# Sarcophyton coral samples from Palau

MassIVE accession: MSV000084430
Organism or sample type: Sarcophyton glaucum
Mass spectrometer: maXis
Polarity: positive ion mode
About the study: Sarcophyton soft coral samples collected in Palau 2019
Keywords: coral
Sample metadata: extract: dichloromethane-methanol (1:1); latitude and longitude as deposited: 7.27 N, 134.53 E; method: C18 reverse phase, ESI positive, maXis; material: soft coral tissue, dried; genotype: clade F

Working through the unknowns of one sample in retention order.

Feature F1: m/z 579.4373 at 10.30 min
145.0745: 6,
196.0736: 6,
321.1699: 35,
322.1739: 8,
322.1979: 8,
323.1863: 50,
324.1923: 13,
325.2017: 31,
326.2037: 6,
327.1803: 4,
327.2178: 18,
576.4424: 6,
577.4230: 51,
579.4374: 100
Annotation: Tentative formulas, best first: C33H59N2O6+ (score 0.36, explains 68%).

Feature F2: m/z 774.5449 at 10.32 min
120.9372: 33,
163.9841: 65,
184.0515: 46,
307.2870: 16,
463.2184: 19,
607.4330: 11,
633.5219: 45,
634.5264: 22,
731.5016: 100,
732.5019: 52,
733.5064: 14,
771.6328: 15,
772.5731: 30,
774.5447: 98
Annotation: Ion formula probably C43H78NNaO7P+. This ion alone may not settle the call.

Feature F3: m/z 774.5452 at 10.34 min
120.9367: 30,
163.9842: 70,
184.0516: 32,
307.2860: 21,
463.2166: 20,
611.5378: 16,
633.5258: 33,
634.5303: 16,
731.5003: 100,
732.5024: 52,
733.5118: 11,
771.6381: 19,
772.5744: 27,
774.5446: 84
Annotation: Ion formula probably C43H78NNaO7P+. This ion alone may not settle the call.
Fragment ions: 633.5258 = C39H72NO3P+•; 731.5003 = C41H73NaO7P+ (loss of C2H5N); 733.5118 = C41H75NaO7P+ (loss of C2H3N); 774.5446 = C43H78NNaO7P+ precursor

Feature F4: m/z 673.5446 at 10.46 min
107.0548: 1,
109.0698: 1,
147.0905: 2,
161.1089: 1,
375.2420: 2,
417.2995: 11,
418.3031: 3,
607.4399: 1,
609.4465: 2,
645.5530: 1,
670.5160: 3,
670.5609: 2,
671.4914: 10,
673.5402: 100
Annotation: Ion formula probably C42H73O6+. This scan alone may not settle the call.

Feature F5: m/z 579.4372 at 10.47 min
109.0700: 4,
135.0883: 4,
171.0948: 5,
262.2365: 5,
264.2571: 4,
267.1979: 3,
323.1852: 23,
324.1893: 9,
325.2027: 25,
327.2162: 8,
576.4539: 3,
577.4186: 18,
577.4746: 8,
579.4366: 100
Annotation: Unknown.

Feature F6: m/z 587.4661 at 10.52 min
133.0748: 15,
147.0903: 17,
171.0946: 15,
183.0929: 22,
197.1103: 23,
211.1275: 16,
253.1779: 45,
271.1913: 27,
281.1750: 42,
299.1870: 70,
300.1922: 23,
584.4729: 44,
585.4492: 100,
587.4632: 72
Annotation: No confident match or formula.

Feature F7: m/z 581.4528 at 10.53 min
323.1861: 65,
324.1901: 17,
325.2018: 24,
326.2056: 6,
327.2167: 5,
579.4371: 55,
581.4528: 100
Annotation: Tentative formulas, best first: C33H61N2O6+ (score 0.41, explains 63%).

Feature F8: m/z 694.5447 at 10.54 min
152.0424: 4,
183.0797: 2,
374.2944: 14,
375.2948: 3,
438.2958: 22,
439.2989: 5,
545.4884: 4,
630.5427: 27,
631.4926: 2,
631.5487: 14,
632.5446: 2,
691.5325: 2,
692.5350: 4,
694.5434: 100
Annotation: Likely inorganic or metal-containing ion. This scan alone may not settle the call.

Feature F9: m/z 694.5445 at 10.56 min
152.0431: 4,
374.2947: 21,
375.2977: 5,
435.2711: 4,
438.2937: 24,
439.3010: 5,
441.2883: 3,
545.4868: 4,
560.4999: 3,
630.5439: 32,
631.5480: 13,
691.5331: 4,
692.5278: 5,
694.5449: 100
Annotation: Likely inorganic or metal-containing ion. This scan alone may not settle the call.

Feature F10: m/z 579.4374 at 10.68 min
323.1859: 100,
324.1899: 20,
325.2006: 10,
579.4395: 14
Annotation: Tentative formulas, best first: C33H59N2O6+ (score 0.25, explains 57%).

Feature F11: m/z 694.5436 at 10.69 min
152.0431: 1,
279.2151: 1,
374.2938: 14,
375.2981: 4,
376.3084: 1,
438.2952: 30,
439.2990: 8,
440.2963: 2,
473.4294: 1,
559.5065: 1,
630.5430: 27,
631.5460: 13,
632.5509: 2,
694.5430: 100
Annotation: Likely inorganic or metal-containing ion. This scan alone may not settle the call.

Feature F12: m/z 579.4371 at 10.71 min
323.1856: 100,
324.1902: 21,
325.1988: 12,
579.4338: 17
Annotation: Tentative formulas, best first: C33H59N2O6+ (score 0.12, explains 45%).

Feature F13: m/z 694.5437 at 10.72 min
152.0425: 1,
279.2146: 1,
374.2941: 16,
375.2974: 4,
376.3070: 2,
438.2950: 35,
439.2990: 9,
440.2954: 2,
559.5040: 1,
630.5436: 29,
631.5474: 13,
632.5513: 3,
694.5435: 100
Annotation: Likely inorganic or metal-containing ion. This scan alone may not settle the call.

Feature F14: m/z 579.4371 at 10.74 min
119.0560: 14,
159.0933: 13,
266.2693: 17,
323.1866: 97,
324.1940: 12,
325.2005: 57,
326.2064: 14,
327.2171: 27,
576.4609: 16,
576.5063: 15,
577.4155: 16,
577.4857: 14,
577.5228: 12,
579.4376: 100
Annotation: Tentative formulas, best first: C33H59N2O6+ (score 0.10, explains 36%).

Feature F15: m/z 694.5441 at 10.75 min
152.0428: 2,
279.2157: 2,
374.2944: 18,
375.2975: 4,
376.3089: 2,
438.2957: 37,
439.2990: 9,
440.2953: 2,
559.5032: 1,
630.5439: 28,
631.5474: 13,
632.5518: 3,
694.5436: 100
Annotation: Likely inorganic or metal-containing ion. This scan alone may not settle the call.

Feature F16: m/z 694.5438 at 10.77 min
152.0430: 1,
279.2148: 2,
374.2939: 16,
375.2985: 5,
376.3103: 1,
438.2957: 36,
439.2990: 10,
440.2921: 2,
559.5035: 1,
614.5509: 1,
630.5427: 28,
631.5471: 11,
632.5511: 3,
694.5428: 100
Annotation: Likely inorganic or metal-containing ion. This scan alone may not settle the call.

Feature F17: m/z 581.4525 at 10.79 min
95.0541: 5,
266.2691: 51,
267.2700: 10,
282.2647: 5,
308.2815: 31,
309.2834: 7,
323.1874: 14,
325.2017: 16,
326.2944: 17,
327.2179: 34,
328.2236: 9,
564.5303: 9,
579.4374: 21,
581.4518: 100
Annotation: Unassigned.

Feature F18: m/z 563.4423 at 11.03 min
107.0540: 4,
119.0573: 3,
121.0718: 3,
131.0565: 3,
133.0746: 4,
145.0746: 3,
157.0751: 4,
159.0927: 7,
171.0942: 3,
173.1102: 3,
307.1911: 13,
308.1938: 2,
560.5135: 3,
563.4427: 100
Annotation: No annotation.

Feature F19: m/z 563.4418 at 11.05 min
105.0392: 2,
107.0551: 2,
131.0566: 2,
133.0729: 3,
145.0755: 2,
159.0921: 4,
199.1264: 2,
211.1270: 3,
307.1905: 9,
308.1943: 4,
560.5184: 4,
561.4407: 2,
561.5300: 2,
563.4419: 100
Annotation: Fragments with one fitting formula: 145.0755 C9H9N2+.

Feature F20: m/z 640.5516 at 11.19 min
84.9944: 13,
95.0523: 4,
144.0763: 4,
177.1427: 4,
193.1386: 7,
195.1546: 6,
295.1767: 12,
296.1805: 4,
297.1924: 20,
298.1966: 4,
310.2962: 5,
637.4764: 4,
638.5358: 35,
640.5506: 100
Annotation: Fragments with one fitting formula: 144.0763 C5H10N3O2+.

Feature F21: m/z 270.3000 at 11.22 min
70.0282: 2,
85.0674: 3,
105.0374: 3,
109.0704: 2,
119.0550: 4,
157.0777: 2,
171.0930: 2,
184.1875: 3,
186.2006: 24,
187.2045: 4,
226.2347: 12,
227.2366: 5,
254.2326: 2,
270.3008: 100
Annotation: Fragments with one fitting formula: 70.0282 C3H4NO+.

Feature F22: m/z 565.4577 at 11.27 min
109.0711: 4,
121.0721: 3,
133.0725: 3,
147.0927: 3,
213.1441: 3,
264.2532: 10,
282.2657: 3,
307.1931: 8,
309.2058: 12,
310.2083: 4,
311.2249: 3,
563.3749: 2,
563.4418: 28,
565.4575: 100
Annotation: No confident match or formula.

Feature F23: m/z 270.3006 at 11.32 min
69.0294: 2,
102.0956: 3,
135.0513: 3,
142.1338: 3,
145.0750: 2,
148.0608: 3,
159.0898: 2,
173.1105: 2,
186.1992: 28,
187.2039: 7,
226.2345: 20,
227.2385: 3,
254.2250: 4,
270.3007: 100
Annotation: No confident match or formula.

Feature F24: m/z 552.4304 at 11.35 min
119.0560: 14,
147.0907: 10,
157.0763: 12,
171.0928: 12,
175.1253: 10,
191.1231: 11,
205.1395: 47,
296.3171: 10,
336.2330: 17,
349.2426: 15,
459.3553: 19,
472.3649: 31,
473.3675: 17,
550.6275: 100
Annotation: Fragments with one fitting formula: 157.0763 C10H9N2+.

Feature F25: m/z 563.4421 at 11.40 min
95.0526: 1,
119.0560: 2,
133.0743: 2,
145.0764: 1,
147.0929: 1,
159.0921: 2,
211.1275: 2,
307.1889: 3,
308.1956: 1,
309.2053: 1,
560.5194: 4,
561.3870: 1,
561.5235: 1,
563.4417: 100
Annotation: Fragments with one fitting formula: 145.0764 C9H9N2+.

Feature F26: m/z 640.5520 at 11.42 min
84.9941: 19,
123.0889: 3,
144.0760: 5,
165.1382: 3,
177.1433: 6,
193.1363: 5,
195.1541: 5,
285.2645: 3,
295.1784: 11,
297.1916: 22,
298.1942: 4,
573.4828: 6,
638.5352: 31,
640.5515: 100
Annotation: Fragments with one fitting formula: 165.1382 C10H17N2+.

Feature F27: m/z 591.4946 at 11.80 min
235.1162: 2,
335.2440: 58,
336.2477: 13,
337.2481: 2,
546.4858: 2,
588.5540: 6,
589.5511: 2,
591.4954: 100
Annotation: Tentative formulas, best first: C32H67N2O7+ (score 0.10, explains 37%).

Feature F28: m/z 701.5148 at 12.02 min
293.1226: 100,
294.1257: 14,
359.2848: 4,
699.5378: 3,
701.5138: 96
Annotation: Tentative formulas, best first: C38H73N2O7S+ (score 0.39, explains 85%).

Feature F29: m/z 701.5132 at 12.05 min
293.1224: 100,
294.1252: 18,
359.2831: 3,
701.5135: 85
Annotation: Tentative formulas, best first: C38H73N2O7S+ (score 0.09, explains 94%).
